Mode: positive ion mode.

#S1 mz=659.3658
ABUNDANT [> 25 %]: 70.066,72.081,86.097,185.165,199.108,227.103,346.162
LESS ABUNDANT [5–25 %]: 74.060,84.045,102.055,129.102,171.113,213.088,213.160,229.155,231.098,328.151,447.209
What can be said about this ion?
Fragments with one fitting formula: 171.113 C8H15N2O2+, 102.055 C4H8NO2+, 86.097 C5H12N+, 84.045 C4H6NO+, 74.060 C3H8NO+, 72.081 C4H10N+, 70.066 C4H8N+. Retention 130 s.

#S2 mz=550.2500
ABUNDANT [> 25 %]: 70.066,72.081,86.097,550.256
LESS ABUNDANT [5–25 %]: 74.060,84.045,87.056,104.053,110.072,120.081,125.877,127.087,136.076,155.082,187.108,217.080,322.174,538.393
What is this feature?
Best ion formula, uncertain: C25H36N5O9+. This ion alone may not settle the call. Estimated probability 0.74. Retention 123 s.
Peak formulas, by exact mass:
- 70.066: C4H8N+
- 72.081: C4H10N+
- 74.060: C3H8NO+
- 84.045: C4H6NO+
- 86.097: C5H12N+
- 87.056: C3H7N2O+
- 110.072: C5H8N3+
- 120.081: C8H10N+
- 127.087: C6H11N2O+
- 136.076: C8H10NO+
- 155.082: C7H11N2O2+
- 187.108: C8H15N2O3+
- 550.256: C25H36N5O9+ precursor

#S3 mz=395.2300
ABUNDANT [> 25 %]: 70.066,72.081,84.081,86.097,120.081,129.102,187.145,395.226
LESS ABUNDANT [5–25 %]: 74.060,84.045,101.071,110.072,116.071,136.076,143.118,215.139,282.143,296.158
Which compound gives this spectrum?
Fragments with one fitting formula: 143.118 C7H15N2O+, 136.076 C8H10NO+, 120.081 C8H10N+, 116.071 C5H10NO2+, 110.072 C5H8N3+, 101.071 C4H9N2O+, 86.097 C5H12N+, 84.081 C5H10N+, 84.045 C4H6NO+, 74.060 C3H8NO+, 72.081 C4H10N+, 70.066 C4H8N+. Retention 128 s.

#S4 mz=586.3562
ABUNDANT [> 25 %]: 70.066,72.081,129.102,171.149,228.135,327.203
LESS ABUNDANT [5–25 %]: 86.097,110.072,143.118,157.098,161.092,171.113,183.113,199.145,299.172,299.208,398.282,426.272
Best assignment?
Likely formula C26H47N7O8 ([M+H]+, ion C26H48N7O8+). Estimated probability 0.71. Retention 125 s.
Peak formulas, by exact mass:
- 70.066: C4H8N+
- 72.081: C4H10N+
- 86.097: C5H12N+
- 110.072: C5H8N3+
- 143.118: C7H15N2O+
- 157.098: C7H13N2O2+
- 161.092: C6H13N2O3+
- 171.113: C8H15N2O2+
- 171.149: C9H19N2O+
- 183.113: C9H15N2O2+
- 199.145: C10H19N2O2+
- 228.135: C10H18N3O3+
- 299.208: C14H27N4O3+
- 398.282: C24H36N3O2+
- 426.272: C20H36N5O5+

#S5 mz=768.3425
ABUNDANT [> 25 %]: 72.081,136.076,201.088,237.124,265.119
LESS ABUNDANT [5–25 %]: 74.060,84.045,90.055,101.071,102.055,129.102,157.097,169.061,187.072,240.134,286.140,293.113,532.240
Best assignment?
Likely formula C33H49N7O14 ([M+H]+, ion C33H50N7O14+). Estimated probability 0.88. Retention 126 s.
Peak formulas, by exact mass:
- 72.081: C4H10N+
- 74.060: C3H8NO+
- 84.045: C4H6NO+
- 90.055: C3H8NO2+
- 101.071: C4H9N2O+
- 102.055: C4H8NO2+
- 136.076: C8H10NO+
- 157.097: C7H13N2O2+
- 169.061: C7H9N2O3+
- 187.072: C7H11N2O4+
- 201.088: C8H13N2O4+
- 237.124: C12H17N2O3+
- 240.134: C11H18N3O3+
- 265.119: C13H17N2O4+
- 293.113: C14H17N2O5+
Possible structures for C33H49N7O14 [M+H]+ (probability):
- CC(NC(=O)C(CCC(=O)O)NC(=O)C(NC(=O)CNC(=O)C(CCC(=O)O)NC(=O)C(Cc1ccc(O)cc1)NC(=O)C(N)C(C)O)C(C)C)C(=O)O (in silico) 0.17
- not listed 0.83

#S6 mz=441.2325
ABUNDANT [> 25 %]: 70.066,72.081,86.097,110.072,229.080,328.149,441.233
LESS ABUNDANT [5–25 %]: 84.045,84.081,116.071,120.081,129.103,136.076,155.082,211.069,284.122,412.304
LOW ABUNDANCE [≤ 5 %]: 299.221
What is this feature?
Best ion formula, uncertain: C18H34N4NaO7+. Estimated probability 0.51. Retention 124 s.
Peak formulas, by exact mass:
- 70.066: C4H8N+
- 72.081: C4H10N+
- 84.045: C4H6NO+
- 84.081: C5H10N+
- 86.097: C5H12N+
- 110.072: C5H8N3+
- 116.071: C5H10NO2+
- 120.081: C8H10N+
- 136.076: C8H10NO+
- 155.082: C7H11N2O2+
- 211.069: C7H12N2NaO4+
- 229.080: C7H14N2NaO5+
- 284.122: C10H19N3NaO5+
- 328.149: C12H23N3NaO6+
- 441.233: C18H34N4NaO7+ precursor

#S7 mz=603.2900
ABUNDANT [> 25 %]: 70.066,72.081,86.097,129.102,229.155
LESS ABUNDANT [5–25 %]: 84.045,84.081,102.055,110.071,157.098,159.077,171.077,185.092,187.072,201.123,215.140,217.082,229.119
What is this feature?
Fragments with one fitting formula: 159.077 C6H11N2O3+, 157.098 C7H13N2O2+, 110.071 C5H8N3+, 102.055 C4H8NO2+, 86.097 C5H12N+, 84.081 C5H10N+, 84.045 C4H6NO+, 72.081 C4H10N+, 70.066 C4H8N+. Retention 125 s.

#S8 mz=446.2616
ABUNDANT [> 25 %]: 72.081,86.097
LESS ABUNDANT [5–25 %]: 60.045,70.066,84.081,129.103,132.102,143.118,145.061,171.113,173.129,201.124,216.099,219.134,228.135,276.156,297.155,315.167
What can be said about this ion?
Best ion formula, uncertain: C19H36N5O7+. Estimated probability 0.84. Retention 129 s.
Peak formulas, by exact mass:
- 60.045: C2H6NO+
- 70.066: C4H8N+
- 72.081: C4H10N+
- 84.081: C5H10N+
- 86.097: C5H12N+
- 132.102: C6H14NO2+
- 143.118: C7H15N2O+
- 145.061: C5H9N2O3+
- 171.113: C8H15N2O2+
- 173.129: C8H17N2O2+
- 201.124: C9H17N2O3+
- 216.099: C8H14N3O4+
- 219.134: C9H19N2O4+
- 228.135: C10H18N3O3+
- 276.156: C11H22N3O5+
- 297.155: C13H21N4O4+
- 315.167: C13H23N4O5+

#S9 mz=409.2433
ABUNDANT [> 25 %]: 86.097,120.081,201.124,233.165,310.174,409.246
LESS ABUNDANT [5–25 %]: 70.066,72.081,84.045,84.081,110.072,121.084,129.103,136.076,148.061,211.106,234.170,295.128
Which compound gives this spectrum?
Fragments with one fitting formula: 136.076 C8H10NO+, 120.081 C8H10N+, 110.072 C5H8N3+, 86.097 C5H12N+, 84.081 C5H10N+, 84.045 C4H6NO+, 72.081 C4H10N+, 70.066 C4H8N+. Retention 127 s.

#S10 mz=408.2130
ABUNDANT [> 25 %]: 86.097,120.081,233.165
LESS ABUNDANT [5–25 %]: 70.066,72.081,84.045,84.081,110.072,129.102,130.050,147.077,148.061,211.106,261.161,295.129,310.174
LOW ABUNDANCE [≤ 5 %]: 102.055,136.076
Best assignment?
Likely formula C20H29N3O6 ([M+H]+, ion C20H30N3O6+). Estimated probability 0.97. Retention 126 s.
Peak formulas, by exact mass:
- 70.066: C4H8N+
- 72.081: C4H10N+
- 84.045: C4H6NO+
- 84.081: C5H10N+
- 86.097: C5H12N+
- 110.072: C5H8N3+
- 120.081: C8H10N+
- 130.050: C5H8NO3+
- 147.077: C5H11N2O3+
- 148.061: C5H10NO4+
- 233.165: C14H21N2O+
- 261.161: C15H21N2O2+
- 295.129: C14H19N2O5+
Possible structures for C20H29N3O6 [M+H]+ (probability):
- Leu-Phe-Glu, CC(C)CC(N)C(=O)NC(Cc1ccccc1)C(=O)NC(CCC(=O)O)C(=O)O 0.28
- Ile-Phe-Glu, CCC(C)C(N)C(=O)NC(Cc1ccccc1)C(=O)NC(CCC(=O)O)C(=O)O 0.17
- not listed 0.55

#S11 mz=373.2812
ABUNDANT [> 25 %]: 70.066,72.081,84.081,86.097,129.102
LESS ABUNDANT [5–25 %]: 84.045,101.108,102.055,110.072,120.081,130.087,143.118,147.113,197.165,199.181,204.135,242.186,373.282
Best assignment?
Tentatively Lys-Ile-Leu, CCC(C)C(NC(=O)C(N)CCCCN)C(=O)NC(CC(C)C)C(=O)O or a related isomer (C18H36N4O4, [M+H]+). Estimated probability 0.52. Retention 125 s.
Peak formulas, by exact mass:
- 70.066: C4H8N+
- 72.081: C4H10N+
- 84.045: C4H6NO+
- 84.081: C5H10N+
- 86.097: C5H12N+
- 101.108: C5H13N2+
- 102.055: C4H8NO2+
- 110.072: C5H8N3+
- 120.081: C8H10N+
- 130.087: C6H12NO2+
- 143.118: C7H15N2O+
- 147.113: C6H15N2O2+
- 197.165: C11H21N2O+
- 199.181: C11H23N2O+
- 204.135: C8H18N3O3+
- 242.186: C12H24N3O2+
- 373.282: C18H37N4O4+ precursor

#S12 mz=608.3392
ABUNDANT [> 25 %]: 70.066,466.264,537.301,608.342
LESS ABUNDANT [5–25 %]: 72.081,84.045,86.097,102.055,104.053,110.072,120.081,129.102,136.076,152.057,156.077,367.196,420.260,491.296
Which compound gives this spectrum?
Best ion formula, uncertain: C26H47N7NaO8+. Estimated probability 0.71. Retention 126 s.
Peak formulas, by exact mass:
- 70.066: C4H8N+
- 72.081: C4H10N+
- 84.045: C4H6NO+
- 86.097: C5H12N+
- 102.055: C4H8NO2+
- 110.072: C5H8N3+
- 120.081: C8H10N+
- 136.076: C8H10NO+
- 152.057: C5H6N5O+
- 156.077: C6H10N3O2+
- 367.196: C15H28N4NaO5+
- 491.296: C22H40N6NaO5+
- 537.301: C23H42N6NaO7+
- 608.342: C26H47N7NaO8+ precursor

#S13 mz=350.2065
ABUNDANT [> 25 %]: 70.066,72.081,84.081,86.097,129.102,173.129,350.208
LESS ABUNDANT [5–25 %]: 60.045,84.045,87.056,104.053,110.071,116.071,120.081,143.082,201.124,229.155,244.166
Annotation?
Fragments with one fitting formula: 173.129 C8H17N2O2+, 143.082 C6H11N2O2+, 120.081 C8H10N+, 116.071 C5H10NO2+, 110.071 C5H8N3+, 87.056 C3H7N2O+, 86.097 C5H12N+, 84.081 C5H10N+, 84.045 C4H6NO+, 72.081 C4H10N+, 70.066 C4H8N+, 60.045 C2H6NO+. Tentative formulas, best first: C18H28N3O4+ 0.13. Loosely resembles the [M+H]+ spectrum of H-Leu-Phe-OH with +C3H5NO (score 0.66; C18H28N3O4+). Retention 130 s.

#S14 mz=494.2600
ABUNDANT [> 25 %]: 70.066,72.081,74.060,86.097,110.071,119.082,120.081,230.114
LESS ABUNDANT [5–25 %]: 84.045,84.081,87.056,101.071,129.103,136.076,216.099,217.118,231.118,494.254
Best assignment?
Fragments with one fitting formula: 136.076 C8H10NO+, 120.081 C8H10N+, 119.082 C4H11N2O2+, 110.071 C5H8N3+, 101.071 C4H9N2O+, 87.056 C3H7N2O+, 86.097 C5H12N+, 84.081 C5H10N+, 84.045 C4H6NO+, 74.060 C3H8NO+, 72.081 C4H10N+, 70.066 C4H8N+. Retention 120 s.

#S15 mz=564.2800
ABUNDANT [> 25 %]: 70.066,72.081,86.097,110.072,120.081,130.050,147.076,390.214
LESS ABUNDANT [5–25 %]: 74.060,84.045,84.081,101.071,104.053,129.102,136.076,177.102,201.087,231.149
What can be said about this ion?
Fragments with one fitting formula: 147.076 C5H11N2O3+, 136.076 C8H10NO+, 130.050 C5H8NO3+, 120.081 C8H10N+, 101.071 C4H9N2O+, 86.097 C5H12N+, 84.081 C5H10N+, 84.045 C4H6NO+, 74.060 C3H8NO+, 72.081 C4H10N+, 70.066 C4H8N+. Retention 128 s.

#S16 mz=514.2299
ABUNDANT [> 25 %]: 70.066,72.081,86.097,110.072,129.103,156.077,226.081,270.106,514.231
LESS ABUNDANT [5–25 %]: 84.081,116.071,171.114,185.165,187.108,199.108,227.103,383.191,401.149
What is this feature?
Fragments with one fitting formula: 156.077 C6H10N3O2+, 116.071 C5H10NO2+, 110.072 C5H8N3+, 86.097 C5H12N+, 84.081 C5H10N+, 72.081 C4H10N+, 70.066 C4H8N+. Retention 121 s.

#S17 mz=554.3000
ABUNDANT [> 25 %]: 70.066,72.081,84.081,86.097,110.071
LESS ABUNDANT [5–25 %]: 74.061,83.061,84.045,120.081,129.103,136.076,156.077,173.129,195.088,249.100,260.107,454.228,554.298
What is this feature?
Fragments with one fitting formula: 173.129 C8H17N2O2+, 136.076 C8H10NO+, 120.081 C8H10N+, 110.071 C5H8N3+, 86.097 C5H12N+, 84.081 C5H10N+, 84.045 C4H6NO+, 83.061 C4H7N2+, 74.061 C3H8NO+, 72.081 C4H10N+, 70.066 C4H8N+. Retention 124 s.

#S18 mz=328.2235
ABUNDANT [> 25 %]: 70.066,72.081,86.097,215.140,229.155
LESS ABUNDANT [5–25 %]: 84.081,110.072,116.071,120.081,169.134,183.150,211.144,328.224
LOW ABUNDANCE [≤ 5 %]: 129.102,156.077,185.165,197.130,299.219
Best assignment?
Tentatively CCC(C)C(NC(=O)C1CCCN1C(=O)C(N)C(C)C)C(=O)O or a related isomer (C16H29N3O4, [M+H]+). Estimated probability 0.52. Retention 122 s.
Peak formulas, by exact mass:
- 70.066: C4H8N+
- 72.081: C4H10N+
- 84.081: C5H10N+
- 86.097: C5H12N+
- 110.072: C5H8N3+
- 116.071: C5H10NO2+
- 120.081: C8H10N+
- 169.134: C9H17N2O+
- 183.150: C10H19N2O+
- 185.165: C10H21N2O+
- 197.130: C10H17N2O2+
- 211.144: C11H19N2O2+
- 215.140: C10H19N2O3+
- 229.155: C11H21N2O3+
- 328.224: C16H30N3O4+ precursor
Possible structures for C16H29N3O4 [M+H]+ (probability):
- Ile-Pro-Val, CCC(C)C(N)C(=O)N1CCCC1C(=O)NC(C(=O)O)C(C)C 0.28
- Leu-Pro-Val, CC(C)CC(N)C(=O)N1CCCC1C(=O)NC(C(=O)O)C(C)C 0.10
- CCC(C)C(NC(=O)C1CCCN1C(=O)C(N)C(C)C)C(=O)O 0.03
- not listed 0.59

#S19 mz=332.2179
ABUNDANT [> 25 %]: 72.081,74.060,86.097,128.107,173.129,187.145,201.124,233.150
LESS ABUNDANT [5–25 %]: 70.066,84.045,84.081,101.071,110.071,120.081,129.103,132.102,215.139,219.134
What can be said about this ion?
Likely formula C15H29N3O5 ([M+H]+, ion C15H30N3O5+). Estimated probability 0.99. Retention 129 s.
Peak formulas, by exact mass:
- 70.066: C4H8N+
- 72.081: C4H10N+
- 74.060: C3H8NO+
- 84.045: C4H6NO+
- 84.081: C5H10N+
- 86.097: C5H12N+
- 101.071: C4H9N2O+
- 110.071: C5H8N3+
- 120.081: C8H10N+
- 128.107: C7H14NO+
- 132.102: C6H14NO2+
- 173.129: C8H17N2O2+
- 187.145: C9H19N2O2+
- 201.124: C9H17N2O3+
- 215.139: C10H19N2O3+
- 219.134: C9H19N2O4+
- 233.150: C10H21N2O4+
Possible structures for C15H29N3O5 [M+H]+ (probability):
- Leu-Thr-Val, CC(C)CC(N)C(=O)NC(C(=O)NC(C(=O)O)C(C)C)C(C)O 0.07
- Val-Thr-Leu, CC(C)CC(NC(=O)C(NC(=O)C(N)C(C)C)C(C)O)C(=O)O 0.07
- not listed 0.86

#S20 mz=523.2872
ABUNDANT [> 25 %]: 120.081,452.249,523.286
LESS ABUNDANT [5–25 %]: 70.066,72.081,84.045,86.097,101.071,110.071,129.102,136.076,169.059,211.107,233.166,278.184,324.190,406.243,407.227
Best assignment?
Fragments with one fitting formula: 136.076 C8H10NO+, 120.081 C8H10N+, 110.071 C5H8N3+, 101.071 C4H9N2O+, 86.097 C5H12N+, 84.045 C4H6NO+, 72.081 C4H10N+, 70.066 C4H8N+. Retention 127 s.

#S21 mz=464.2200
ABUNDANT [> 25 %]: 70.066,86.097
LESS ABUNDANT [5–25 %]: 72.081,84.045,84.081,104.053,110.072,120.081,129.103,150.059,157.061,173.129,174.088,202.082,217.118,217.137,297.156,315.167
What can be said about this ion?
Likely formula C18H33N5O7S ([M+H]+, ion C18H34N5O7S+). Estimated probability 0.82. Retention 121 s.
Peak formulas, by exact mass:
- 70.066: C4H8N+
- 72.081: C4H10N+
- 84.045: C4H6NO+
- 84.081: C5H10N+
- 86.097: C5H12N+
- 104.053: C4H10NS+
- 110.072: C5H8N3+
- 120.081: C8H10N+
- 150.059: C5H12NO2S+
- 157.061: C6H9N2O3+
- 173.129: C8H17N2O2+
- 174.088: C6H12N3O3+
- 202.082: C7H12N3O4+
- 217.118: C9H17N2O4+
- 217.137: C10H21N2OS+
- 297.156: C13H21N4O4+
- 315.167: C13H23N4O5+
Possible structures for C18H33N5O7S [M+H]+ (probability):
- CCC(C)C(NC(=O)C(CO)NC(=O)C(N)CC(N)=O)C(=O)NC(CCSC)C(=O)O (in silico) 0.10
- CSCCC(NC(=O)C(CC(C)C)NC(=O)C(CO)NC(=O)C(N)CC(N)=O)C(=O)O (in silico) 0.06
- not listed 0.84

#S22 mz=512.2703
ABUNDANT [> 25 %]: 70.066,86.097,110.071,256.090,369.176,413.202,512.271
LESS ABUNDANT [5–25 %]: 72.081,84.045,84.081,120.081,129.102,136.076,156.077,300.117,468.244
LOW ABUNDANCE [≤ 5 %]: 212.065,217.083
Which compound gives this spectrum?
Best ion formula, uncertain: C21H39N5NaO8+. Estimated probability 0.69. Retention 126 s.
Peak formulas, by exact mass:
- 70.066: C4H8N+
- 72.081: C4H10N+
- 84.045: C4H6NO+
- 84.081: C5H10N+
- 86.097: C5H12N+
- 110.071: C5H8N3+
- 120.081: C8H10N+
- 136.076: C8H10NO+
- 156.077: C6H10N3O2+
- 217.083: C8H13N2O5+
- 256.090: C8H15N3NaO5+
- 300.117: C10H19N3NaO6+
- 512.271: C21H39N5NaO8+ precursor

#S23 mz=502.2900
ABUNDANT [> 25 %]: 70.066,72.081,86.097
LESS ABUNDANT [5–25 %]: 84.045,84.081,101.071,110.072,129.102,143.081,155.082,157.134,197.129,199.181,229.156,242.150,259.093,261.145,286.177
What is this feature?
Best ion formula, uncertain: C22H40N5O8+. Estimated probability 0.66. Retention 121 s.
Peak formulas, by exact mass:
- 70.066: C4H8N+
- 72.081: C4H10N+
- 84.045: C4H6NO+
- 84.081: C5H10N+
- 86.097: C5H12N+
- 101.071: C4H9N2O+
- 110.072: C5H8N3+
- 143.081: C6H11N2O2+
- 155.082: C7H11N2O2+
- 157.134: C8H17N2O+
- 197.129: C10H17N2O2+
- 199.181: C11H23N2O+
- 229.156: C11H21N2O3+
- 242.150: C11H20N3O3+
- 259.093: C10H15N2O6+
- 261.145: C11H21N2O5+
- 286.177: C13H24N3O4+

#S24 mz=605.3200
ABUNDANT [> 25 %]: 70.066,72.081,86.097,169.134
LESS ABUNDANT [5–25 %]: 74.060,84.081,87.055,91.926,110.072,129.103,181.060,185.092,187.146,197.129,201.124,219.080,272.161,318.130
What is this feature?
Fragments with one fitting formula: 169.134 C9H17N2O+, 110.072 C5H8N3+, 87.055 C3H7N2O+, 86.097 C5H12N+, 84.081 C5H10N+, 74.060 C3H8NO+, 72.081 C4H10N+, 70.066 C4H8N+. Retention 123 s.

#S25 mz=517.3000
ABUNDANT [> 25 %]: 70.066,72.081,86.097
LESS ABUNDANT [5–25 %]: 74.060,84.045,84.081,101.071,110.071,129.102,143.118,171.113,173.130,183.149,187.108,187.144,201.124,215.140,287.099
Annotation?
Likely formula C22H40N6O8 ([M+H]+, ion C22H41N6O8+). A better scan would help confirm this. Estimated probability 0.76. Retention 127 s.
Peak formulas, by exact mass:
- 70.066: C4H8N+
- 72.081: C4H10N+
- 74.060: C3H8NO+
- 84.045: C4H6NO+
- 84.081: C5H10N+
- 86.097: C5H12N+
- 101.071: C4H9N2O+
- 110.071: C5H8N3+
- 143.118: C7H15N2O+
- 171.113: C8H15N2O2+
- 173.130: C8H17N2O2+
- 183.149: C10H19N2O+
- 187.108: C8H15N2O3+
- 187.144: C9H19N2O2+
- 201.124: C9H17N2O3+
- 215.140: C10H19N2O3+
- 287.099: C10H15N4O6+

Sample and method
Organism: Mus musculus
MS platform: Q Exactive
Preparation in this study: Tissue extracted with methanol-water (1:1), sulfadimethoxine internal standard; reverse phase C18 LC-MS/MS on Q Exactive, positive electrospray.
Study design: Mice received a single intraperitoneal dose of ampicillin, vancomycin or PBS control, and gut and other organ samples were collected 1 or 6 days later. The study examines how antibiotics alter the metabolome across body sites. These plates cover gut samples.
Extract: methanol-water (1:1)
Method: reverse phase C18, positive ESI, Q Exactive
Material: jejunum
Data set: ABX 3D Mouse Plates 1-16
